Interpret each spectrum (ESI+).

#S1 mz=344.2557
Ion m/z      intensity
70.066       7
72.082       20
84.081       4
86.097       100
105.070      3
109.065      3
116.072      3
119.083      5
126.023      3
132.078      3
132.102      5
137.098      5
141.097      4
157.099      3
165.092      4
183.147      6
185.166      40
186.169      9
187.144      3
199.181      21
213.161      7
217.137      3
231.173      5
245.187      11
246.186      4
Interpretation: Tentatively Val-Leu-Ile, CCC(C)C(NC(=O)C(CC(C)C)NC(=O)C(N)C(C)C)C(=O)O or a related isomer (C17H33N3O4, [M+H]+). Observed at 3.8 min.
Possible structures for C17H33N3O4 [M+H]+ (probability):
- Val-Ile-Ile, CCC(C)C(NC(=O)C(NC(=O)C(N)C(C)C)C(C)CC)C(=O)O: 0.06
- Val-Ile-Leu, CCC(C)C(NC(=O)C(N)C(C)C)C(=O)NC(CC(C)C)C(=O)O: 0.04
- Val-Leu-Ile, CCC(C)C(NC(=O)C(CC(C)C)NC(=O)C(N)C(C)C)C(=O)O: 0.03
- something else: 0.87
Peak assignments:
- 70.066: C4H8N+
- 72.082: C4H10N+
- 86.097: C5H12N+
- 119.083: C4H11N2O2+
- 132.102: C6H14NO2+
- 165.092: C10H13O2+
- 185.166: C10H21N2O+
- 199.181: C11H23N2O+
- 213.161: C11H21N2O2+
- 245.187: C12H25N2O3+ loss of C5H9NO

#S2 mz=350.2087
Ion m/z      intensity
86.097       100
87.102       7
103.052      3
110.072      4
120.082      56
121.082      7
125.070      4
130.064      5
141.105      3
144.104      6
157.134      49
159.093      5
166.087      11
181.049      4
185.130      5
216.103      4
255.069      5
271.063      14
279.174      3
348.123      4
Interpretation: Tentatively Ile-Ala-Phe, CCC(C)C(N)C(=O)NC(C)C(=O)NC(Cc1ccccc1)C(=O)O or a related isomer (C18H27N3O4, [M+H]+). Observed at 3.9 min.
Possible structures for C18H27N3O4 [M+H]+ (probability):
- Ile-Ala-Phe, CCC(C)C(N)C(=O)NC(C)C(=O)NC(Cc1ccccc1)C(=O)O: 0.70
- Leu-Ala-Phe, CC(C)CC(N)C(=O)NC(C)C(=O)NC(Cc1ccccc1)C(=O)O: 0.06
- something else: 0.24
Peak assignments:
- 86.097: C5H12N+
- 120.082: C8H10N+
- 157.134: C8H17N2O+
- 159.093: C10H11N2+
- 166.087: C9H12NO2+
- 185.130: C9H17N2O2+

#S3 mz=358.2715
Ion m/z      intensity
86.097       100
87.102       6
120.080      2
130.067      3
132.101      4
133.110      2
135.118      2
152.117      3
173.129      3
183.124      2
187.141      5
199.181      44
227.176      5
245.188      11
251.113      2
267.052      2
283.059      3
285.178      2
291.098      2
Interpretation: Likely formula C18H35N3O4 ([M+H]+, ion C18H36N3O4+). Observed at 4.1 min.
Possible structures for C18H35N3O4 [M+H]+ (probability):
- Leu-leu-leu, CC(C)CC(N)C(=O)NC(CC(C)C)C(=O)NC(CC(C)C)C(=O)O: 0.15
- Ile-Ile-Ile, CCC(C)C(N)C(=O)NC(C(=O)NC(C(=O)O)C(C)CC)C(C)CC: 0.04
- something else: 0.81
Peak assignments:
- 86.097: C5H12N+
- 199.181: C11H23N2O+
- 227.176: C12H23N2O2+
- 245.188: C12H25N2O3+

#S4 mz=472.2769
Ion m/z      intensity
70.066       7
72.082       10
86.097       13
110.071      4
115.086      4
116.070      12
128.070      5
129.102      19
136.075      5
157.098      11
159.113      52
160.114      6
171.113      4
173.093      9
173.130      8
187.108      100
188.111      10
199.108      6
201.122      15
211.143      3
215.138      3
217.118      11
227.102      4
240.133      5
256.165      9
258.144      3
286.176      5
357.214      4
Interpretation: Ion formula probably C21H38N5O7+. Observed at 3.3 min.
Peak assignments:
- 70.066: C4H8N+
- 86.097: C5H12N+
- 116.070: C5H10NO2+
- 129.102: C6H13N2O+
- 157.098: C7H13N2O2+
- 159.113: C7H15N2O2+
- 171.113: C8H15N2O2+
- 173.093: C7H13N2O3+
- 173.130: C8H17N2O2+
- 187.108: C8H15N2O3+
- 199.108: C9H15N2O3+

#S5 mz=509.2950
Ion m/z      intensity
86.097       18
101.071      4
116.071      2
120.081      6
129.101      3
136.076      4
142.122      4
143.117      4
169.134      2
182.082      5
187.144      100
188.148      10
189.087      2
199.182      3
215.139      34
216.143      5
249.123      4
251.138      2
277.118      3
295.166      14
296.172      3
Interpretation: Small ions: 120.081 C8H10N+, 86.097 C5H12N+. Possible markers: 86.097 (leucine or isoleucine immonium). Observed at 3.7 min.

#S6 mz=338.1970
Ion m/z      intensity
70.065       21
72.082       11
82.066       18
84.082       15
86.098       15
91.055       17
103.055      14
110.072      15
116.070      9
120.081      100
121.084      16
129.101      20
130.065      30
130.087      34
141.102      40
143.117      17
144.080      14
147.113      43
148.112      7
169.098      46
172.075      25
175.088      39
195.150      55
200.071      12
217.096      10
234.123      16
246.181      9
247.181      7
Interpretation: Small ions: 148.112 C10H14N+, 147.113 C6H15N2O2+, 130.087 C6H12NO2+, 130.065 C9H8N+, 120.081 C8H10N+, 110.072 C5H8N3+, 103.055 C8H7+, 91.055 C7H7+, 84.082 C5H10N+, 82.066 C5H8N+, 72.082 C4H10N+, 70.065 C4H8N+. Possible markers: 130.065 (indole methylene), 120.081 (phenylalanine immonium), 91.055 (benzyl or tropylium). Observed at 3.4 min.

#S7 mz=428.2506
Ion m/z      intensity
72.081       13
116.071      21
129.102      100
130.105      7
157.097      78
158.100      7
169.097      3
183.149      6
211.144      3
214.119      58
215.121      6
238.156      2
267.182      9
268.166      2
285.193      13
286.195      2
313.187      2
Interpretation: Tentatively CC(C)C(NC(=O)CN)C(=O)NCC(=O)NC(C(=O)N1CCCC1C(=O)O)C(C)C or a related isomer (C19H33N5O6, [M+H]+). Observed at 3.4 min.
Possible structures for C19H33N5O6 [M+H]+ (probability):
- CC(C)C(NC(=O)CN)C(=O)NCC(=O)NC(C(=O)N1CCCC1C(=O)O)C(C)C: 0.61
- something else: 0.39
Peak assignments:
- 72.081: C4H10N+
- 116.071: C5H10NO2+
- 129.102: C6H13N2O+
- 157.097: C7H13N2O2+
- 214.119: C9H16N3O3+
- 285.193: C13H25N4O3+

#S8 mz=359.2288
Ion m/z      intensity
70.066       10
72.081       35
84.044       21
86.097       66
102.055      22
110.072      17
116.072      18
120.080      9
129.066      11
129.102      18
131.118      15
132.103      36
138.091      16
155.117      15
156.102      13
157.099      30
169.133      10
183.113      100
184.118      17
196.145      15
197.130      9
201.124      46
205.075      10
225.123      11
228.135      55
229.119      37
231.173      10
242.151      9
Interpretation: Likely formula C16H30N4O5 ([M+H]+, ion C16H31N4O5+). Observed at 3.3 min.
Peak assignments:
- 72.081: C4H10N+
- 86.097: C5H12N+
- 102.055: C4H8NO2+
- 110.072: C5H8N3+
- 116.072: C5H10NO2+
- 120.080: C8H10N+
- 129.066: C5H9N2O2+
- 129.102: C6H13N2O+
- 131.118: C6H15N2O+
- 132.103: C6H14NO2+
- 138.091: C8H12NO+
- 156.102: C8H14NO2+
- 183.113: C9H15N2O2+
- 196.145: C10H18N3O+
- 197.130: C10H17N2O2+
- 201.124: C9H17N2O3+
- 225.123: C11H17N2O3+
- 228.135: C10H18N3O3+
- 229.119: C10H17N2O4+
- 242.151: C11H20N3O3+

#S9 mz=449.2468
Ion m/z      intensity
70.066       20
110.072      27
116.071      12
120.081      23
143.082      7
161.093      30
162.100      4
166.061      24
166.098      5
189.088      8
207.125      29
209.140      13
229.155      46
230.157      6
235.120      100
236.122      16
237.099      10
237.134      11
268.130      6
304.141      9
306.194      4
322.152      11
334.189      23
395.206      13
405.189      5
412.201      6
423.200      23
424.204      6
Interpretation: Probably not a sample metabolite as such: magnesium adduct ion, MgC17H37N4O8+. Observed at 4.0 min.

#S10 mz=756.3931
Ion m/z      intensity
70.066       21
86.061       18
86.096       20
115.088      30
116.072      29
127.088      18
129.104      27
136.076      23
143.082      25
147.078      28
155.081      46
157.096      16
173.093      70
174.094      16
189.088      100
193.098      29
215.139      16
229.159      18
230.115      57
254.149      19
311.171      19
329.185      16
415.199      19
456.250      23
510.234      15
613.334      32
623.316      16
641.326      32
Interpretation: Small ions: 173.093 C7H13N2O3+, 143.082 C6H11N2O2+, 127.088 C6H11N2O+, 115.088 C5H11N2O+, 86.061 C4H8NO+, 70.066 C4H8N+. Possible markers: 70.066 (proline immonium). Observed at 3.8 min.

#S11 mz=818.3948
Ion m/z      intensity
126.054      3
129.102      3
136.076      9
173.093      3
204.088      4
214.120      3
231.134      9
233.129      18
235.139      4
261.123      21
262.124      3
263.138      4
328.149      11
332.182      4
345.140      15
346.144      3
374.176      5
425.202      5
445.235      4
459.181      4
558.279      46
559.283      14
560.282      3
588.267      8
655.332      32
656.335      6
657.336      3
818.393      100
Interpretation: Ion formula probably C38H56N7O13+. Observed at 3.3 min.
Peak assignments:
- 136.076: C8H10NO+
- 173.093: C7H13N2O3+
- 214.120: C9H16N3O3+
- 231.134: C10H19N2O4+
- 233.129: C13H17N2O2+
- 261.123: C12H15N5O2+•
- 262.124: C18H16NO+
- 332.182: C14H26N3O6+
- 374.176: C24H24NO3+
- 558.279: C24H40N5O10+
- 818.393: C38H56N7O13+ (precursor)

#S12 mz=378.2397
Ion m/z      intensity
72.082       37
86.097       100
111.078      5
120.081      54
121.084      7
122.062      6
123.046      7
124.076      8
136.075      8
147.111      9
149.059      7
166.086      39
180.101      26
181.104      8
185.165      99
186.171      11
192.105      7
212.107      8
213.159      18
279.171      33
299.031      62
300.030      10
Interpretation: Likely formula C20H31N3O4 ([M+H]+, ion C20H32N3O4+). This scan alone may not settle the call. Observed at 4.0 min.
Possible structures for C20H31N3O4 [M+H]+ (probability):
- Phe-Val-Ile, CCC(C)C(NC(=O)C(NC(=O)C(N)Cc1ccccc1)C(C)C)C(=O)O: 0.05
- Phe-Leu-Val, CC(C)CC(NC(=O)C(N)Cc1ccccc1)C(=O)NC(C(=O)O)C(C)C: 0.04
- Phe-Ile-Val, CCC(C)C(NC(=O)C(N)Cc1ccccc1)C(=O)NC(C(=O)O)C(C)C: 0.04
- something else: 0.87
Peak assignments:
- 72.082: C4H10N+
- 86.097: C5H12N+
- 120.081: C8H10N+
- 124.076: C7H10NO+
- 166.086: C9H12NO2+
- 279.171: C15H23N2O3+ loss of C5H9NO

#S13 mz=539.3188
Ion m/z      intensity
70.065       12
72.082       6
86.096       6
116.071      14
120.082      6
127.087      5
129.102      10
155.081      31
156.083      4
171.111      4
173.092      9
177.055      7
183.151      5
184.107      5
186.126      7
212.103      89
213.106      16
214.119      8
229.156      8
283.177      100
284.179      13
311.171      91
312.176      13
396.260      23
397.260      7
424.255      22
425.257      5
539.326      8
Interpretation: Ion formula probably C25H43N6O7+. Observed at 3.7 min.
Peak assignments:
- 70.065: C4H8N+
- 72.082: C4H10N+
- 86.096: C5H12N+
- 116.071: C5H10NO2+
- 120.082: C8H10N+
- 127.087: C6H11N2O+
- 129.102: C6H13N2O+
- 155.081: C7H11N2O2+
- 173.092: C7H13N2O3+
- 177.055: C10H9O3+
- 183.151: C10H19N2O+
- 212.103: C9H14N3O3+
- 214.119: C9H16N3O3+
- 229.156: C11H21N2O3+
- 539.326: C25H43N6O7+ (precursor)

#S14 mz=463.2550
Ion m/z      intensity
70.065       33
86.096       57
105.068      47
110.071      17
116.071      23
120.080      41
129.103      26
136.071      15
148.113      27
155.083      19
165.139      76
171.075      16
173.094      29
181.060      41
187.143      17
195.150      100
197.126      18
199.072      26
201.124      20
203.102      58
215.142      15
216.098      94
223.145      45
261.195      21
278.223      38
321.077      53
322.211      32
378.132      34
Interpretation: Likely formula C23H34N4O6 ([M+H]+, ion C23H35N4O6+). This scan alone may not settle the call. Observed at 3.5 min.
Peak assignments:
- 70.065: C4H8N+
- 86.096: C5H12N+
- 110.071: C5H8N3+
- 116.071: C5H10NO2+
- 129.103: C6H13N2O+
- 136.071: C3H10N3O3+
- 148.113: C10H14N+
- 165.139: C10H17N2+
- 195.150: C11H19N2O+
- 197.126: C5H17N4O4+
- 199.072: C8H11N2O4+
- 201.124: C9H17N2O3+
- 223.145: C12H19N2O2+
- 278.223: C16H28N3O+

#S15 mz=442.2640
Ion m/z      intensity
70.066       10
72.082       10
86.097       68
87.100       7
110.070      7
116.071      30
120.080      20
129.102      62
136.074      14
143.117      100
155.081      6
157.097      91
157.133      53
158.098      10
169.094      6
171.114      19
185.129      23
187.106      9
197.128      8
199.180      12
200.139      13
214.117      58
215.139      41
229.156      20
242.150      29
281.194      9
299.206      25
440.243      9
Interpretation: Small ions: 116.071 C5H10NO2+, 86.097 C5H12N+, 70.066 C4H8N+. Possible markers: 86.097 (leucine or isoleucine immonium). Observed at 3.6 min.

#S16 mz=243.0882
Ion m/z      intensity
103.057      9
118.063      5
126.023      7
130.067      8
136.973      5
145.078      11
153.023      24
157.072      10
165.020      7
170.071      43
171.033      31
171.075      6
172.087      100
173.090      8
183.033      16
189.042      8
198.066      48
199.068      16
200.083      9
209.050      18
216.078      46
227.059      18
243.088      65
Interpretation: Likely lumichrome, Cc1cc2nc3[nH]c(=O)[nH]c(=O)c3nc2cc1C (C12H10N4O2, [M+H]+). Class: Pteridines and derivatives. This scan alone may not settle the call. Observed at 4.1 min.
Possible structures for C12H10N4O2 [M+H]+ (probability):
- lumichrome, Cc1cc2nc3[nH]c(=O)[nH]c(=O)c3nc2cc1C: 0.83
- something else: 0.17
Peak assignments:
- 130.067: C9H8N+
- 170.071: C10H8N3+ loss of C2H3NO2
- 172.087: C10H10N3+ loss of C2HNO2
- 189.042: C8H5N4O2+ loss of C4H6
- 200.083: C11H10N3O+ loss of HNCO
- 216.078: C11H10N3O2+ loss of HCN
- 243.088: C12H11N4O2+ (precursor)

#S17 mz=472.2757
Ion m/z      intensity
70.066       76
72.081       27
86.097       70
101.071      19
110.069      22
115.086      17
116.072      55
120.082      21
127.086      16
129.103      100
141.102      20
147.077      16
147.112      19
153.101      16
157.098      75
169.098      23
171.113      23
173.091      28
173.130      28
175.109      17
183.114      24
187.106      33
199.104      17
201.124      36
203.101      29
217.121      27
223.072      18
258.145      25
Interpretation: Small ions: 173.130 C8H17N2O2+, 157.098 C7H13N2O2+, 147.077 C5H11N2O3+, 129.103 C6H13N2O+, 116.072 C5H10NO2+, 115.086 C5H11N2O+, 101.071 C4H9N2O+, 86.097 C5H12N+, 72.081 C4H10N+, 70.066 C4H8N+. Possible markers: 86.097 (leucine or isoleucine immonium), 70.066 (proline immonium). Observed at 3.3 min.

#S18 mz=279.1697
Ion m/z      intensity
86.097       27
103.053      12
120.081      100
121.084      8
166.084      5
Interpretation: Tentatively H-Phe-Leu-OH, CC(C)CC(NC(=O)C(N)Cc1ccccc1)C(=O)O or a related isomer (C15H22N2O3, [M+H]+). Observed at 3.7 min.
Peak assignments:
- 86.097: C5H12N+
- 120.081: C8H10N+

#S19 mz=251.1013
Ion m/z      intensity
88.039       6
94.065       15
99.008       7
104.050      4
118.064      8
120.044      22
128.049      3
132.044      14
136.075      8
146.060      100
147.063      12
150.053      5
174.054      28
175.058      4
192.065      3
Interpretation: Small ions: 99.008 C4H3O3+, 94.065 C6H8N+, 88.039 C3H6NO2+. Observed at 3.6 min.

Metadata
Organism: Acinonyx jubatus
Mass spectrometer: maXis
Treatment: original diet (Special Beef)
Health: healthy
Method: C18 positive ESI maXis
Material: feces
Title: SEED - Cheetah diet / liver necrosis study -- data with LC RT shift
